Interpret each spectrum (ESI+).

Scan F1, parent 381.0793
85.029 4% <C4H5O2+>
155.029 3%
160.013 3%
181.018 6%
187.018 5%
190.023 5%
191.039 10%
196.023 6%
200.044 16%
211.029 5%
217.029 4%
232.033 3%
232.119 4%
381.079 100% <C12H22KO11+ (precursor)>
Annotation: Tentative composition C12H22KO11+. A better scan would help confirm this. (p = 0.76). tR 16 s.

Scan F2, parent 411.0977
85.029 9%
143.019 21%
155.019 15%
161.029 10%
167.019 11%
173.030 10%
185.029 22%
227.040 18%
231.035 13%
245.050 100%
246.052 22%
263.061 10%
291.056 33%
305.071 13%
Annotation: Mass differences fit C6H12O6 to 231.035. Small ions: 85.029 C4H5O2+. Ranked ion formulas (unconfirmed): C19H20N2NaO5S+ (100% of fragment height); C16H19N4O7S+ (100% of fragment height). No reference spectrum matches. tR 18 s.

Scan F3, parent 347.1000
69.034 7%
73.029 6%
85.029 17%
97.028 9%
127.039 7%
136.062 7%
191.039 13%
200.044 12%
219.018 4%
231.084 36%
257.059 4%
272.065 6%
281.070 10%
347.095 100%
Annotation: Small ions: 85.029 C4H5O2+, 73.029 C3H5O2+. No formula scored well. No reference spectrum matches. tR 18 s.

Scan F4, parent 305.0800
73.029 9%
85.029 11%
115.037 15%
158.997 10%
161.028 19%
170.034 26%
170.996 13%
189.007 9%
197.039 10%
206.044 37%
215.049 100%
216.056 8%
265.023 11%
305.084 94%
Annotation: Small ions: 85.029 C4H5O2+, 73.029 C3H5O2+. No formula scored well. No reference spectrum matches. tR 18 s.

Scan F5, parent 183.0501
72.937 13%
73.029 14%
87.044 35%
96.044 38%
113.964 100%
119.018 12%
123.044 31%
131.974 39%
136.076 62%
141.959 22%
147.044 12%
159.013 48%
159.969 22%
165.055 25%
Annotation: Tentative composition C6H7N4O3+. A better scan would help confirm this. Much of the strong signal is not assigned to this ion. tR 20 s.

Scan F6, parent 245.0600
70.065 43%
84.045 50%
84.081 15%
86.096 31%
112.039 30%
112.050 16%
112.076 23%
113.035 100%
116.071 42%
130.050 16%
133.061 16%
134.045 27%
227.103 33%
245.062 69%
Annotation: Small ions: 130.050 C5H8NO3+, 116.071 C5H10NO2+, 112.039 C5H6NO2+, 86.096 C5H12N+, 84.081 C5H10N+, 84.045 C4H6NO+, 70.065 C4H8N+. Often a marker: 86.096 (leucine or isoleucine immonium), 84.081 (lysine or pipecolate immonium), 84.045 (glutamate or glutamine fragment); isomers are possible. Ranked ion formulas (unconfirmed): C9H13N2O4S+ (76% of fragment height). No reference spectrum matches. tR 21 s.

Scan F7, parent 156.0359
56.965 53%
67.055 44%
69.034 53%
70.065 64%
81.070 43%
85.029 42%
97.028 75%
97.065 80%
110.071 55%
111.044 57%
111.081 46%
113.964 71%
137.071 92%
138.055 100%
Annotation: No formula scored well. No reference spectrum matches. tR 21 s.

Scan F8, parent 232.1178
72.081 71% <C4H10N+>
84.044 19% <C4H6NO+>
86.097 77% <C5H12N+>
118.086 22% <C5H12NO2+>
120.066 27% <C4H10NO3+>
131.058 15%
152.071 21% <C8H10NO2+ (C2H8O3 lost)>
168.102 24% <C9H14NO2+ (CH2O2 + H2O lost)>
186.112 100% <C9H16NO3+ (CH2O2 lost)>
198.076 14% <C9H12NO4+ (CH6O lost)>
204.018 16%
204.123 15% <C9H18NO4+ (CO lost)>
214.107 34% <C10H16NO4+ (H2O lost)>
232.118 61% <C10H18NO5+ (precursor)>
Annotation: Ion formula C10H18NO5+; adduct and structure open. Class: Carboxylic acids and derivatives. A better scan would help confirm this. (p = 0.98). tR 22 s.

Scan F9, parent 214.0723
70.065 53% <C4H8N+>
72.081 12%
110.060 13% <C6H8NO+>
113.964 35%
116.071 10% <C5H10NO2+ (C4H2O3 lost)>
125.071 11%
131.974 15%
152.071 23% <C8H10NO2+ (CH2O3 lost)>
169.097 12%
170.045 22% <C7H8NO4+ (C2H4O lost)>
184.060 23% <C8H10NO4+ (CH2O lost)>
195.114 24%
196.061 12% <C9H10NO4+ (H2O lost)>
214.071 100% <C9H12NO5+ (precursor)>
Annotation: Tentative composition C9H12NO5+. (p = 0.78). tR 22 s.

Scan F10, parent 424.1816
85.029 6% <C4H5O2+>
121.065 4% <C8H9O+>
137.059 4% <C8H9O2+>
149.060 14% <C9H9O2+>
155.071 6% <C8H11O3+>
167.070 94% <C9H11O3+>
168.074 10%
177.055 62% <C10H9O3+>
178.058 7%
209.081 55% <C11H13O4+>
210.084 8%
227.092 100% <C11H15O5+>
228.095 11%
291.074 5%
Annotation: Tentatively COc1cc(C(O)C(CO)OC2OC(CO)C(O)C(O)C2O)cc(OC)c1O or a related isomer (C17H26O11, [M+NH4]+). (p = 0.51). tR 23 s.
Ranked candidates for C17H26O11 [M+NH4]+: COc1cc(C(O)C(O)CO)cc(OC)c1OC1OC(CO)C(O)C(O)C1O, p=0.15; COc1cc(C(O)C(CO)OC2OC(CO)C(O)C(O)C2O)cc(OC)c1O, p=0.13; COc1cc(C(OC2OC(CO)C(O)C(O)C2O)C(O)CO)cc(OC)c1O, p=0.12; COc1cc(C(O)C(O)COC2OC(CO)C(O)C(O)C2O)cc(OC)c1O, p=0.03; none of these, p=0.57

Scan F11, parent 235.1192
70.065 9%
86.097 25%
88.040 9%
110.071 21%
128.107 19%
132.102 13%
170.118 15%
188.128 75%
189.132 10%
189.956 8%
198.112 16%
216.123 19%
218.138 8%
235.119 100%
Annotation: Ion formula C11H15N4O2+; adduct and structure open. tR 23 s.

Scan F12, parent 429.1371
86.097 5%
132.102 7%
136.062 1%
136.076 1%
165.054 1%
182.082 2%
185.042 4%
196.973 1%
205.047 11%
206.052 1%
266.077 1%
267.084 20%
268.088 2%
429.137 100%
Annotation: Mass differences fit C6H10O5 to 267.084. Small ions: 86.097 C5H12N+. Often a marker: 86.097 (leucine or isoleucine immonium); isomers are possible. No formula scored well. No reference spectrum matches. tR 24 s.

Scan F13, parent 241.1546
58.066 2% <C3H8N+>
70.066 1% <C4H8N+>
84.081 2% <C5H10N+>
87.044 2% <C4H7O2+>
123.055 1% <C6H7N2O+>
126.055 1% <C6H8NO2+>
128.107 2% <C7H14NO+>
148.076 1% <C9H10NO+ (C3H11NO2 lost)>
164.070 2% <C9H10NO2+ (C3H11NO lost)>
194.081 2%
196.097 6% <C10H14NO3+ (C2H7N lost)>
223.109 4%
224.091 1%
241.155 100% <C12H21N2O3+ (precursor)>
Annotation: Tentative composition C12H21N2O3+. (p = 0.63). tR 24 s.

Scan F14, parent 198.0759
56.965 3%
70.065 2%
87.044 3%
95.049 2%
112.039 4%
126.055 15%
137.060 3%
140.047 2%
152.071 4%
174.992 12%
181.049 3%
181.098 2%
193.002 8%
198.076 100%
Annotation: Reads as calcium adduct ion (CaC3H16N3O4+). (p = 0.56). tR 25 s.

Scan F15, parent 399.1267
71.086 4% <C5H11+>
85.028 4% <C4H5O2+>
101.059 2% <C5H9O2+>
111.044 1% <C6H7O2+>
132.102 1%
145.050 4% <C6H9O4+>
173.044 1% <C7H9O5+>
185.042 6% <C6H10NaO5+>
203.053 2% <C6H12NaO6+>
205.047 5% <C9H10NaO4+>
236.066 4% <C10H13NaO5+•>
237.074 13% <C10H14NaO5+>
238.077 2%
399.126 100% <C16H24NaO10+ (precursor)>
Annotation: C16H24NaO10+; most likely C16H24O10 as [M+Na]+. No structure assigned. (p = 0.79). tR 25 s.

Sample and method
Species: Homo sapiens
Mass spectrometer: Q Exactive
Study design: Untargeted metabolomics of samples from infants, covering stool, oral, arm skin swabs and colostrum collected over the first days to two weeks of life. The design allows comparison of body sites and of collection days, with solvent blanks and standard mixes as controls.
This injection: extract: ethanol-water (9:1); material: arm skin swab; method: C18 reverse phase, positive ESI, Q Exactive; time: day 7
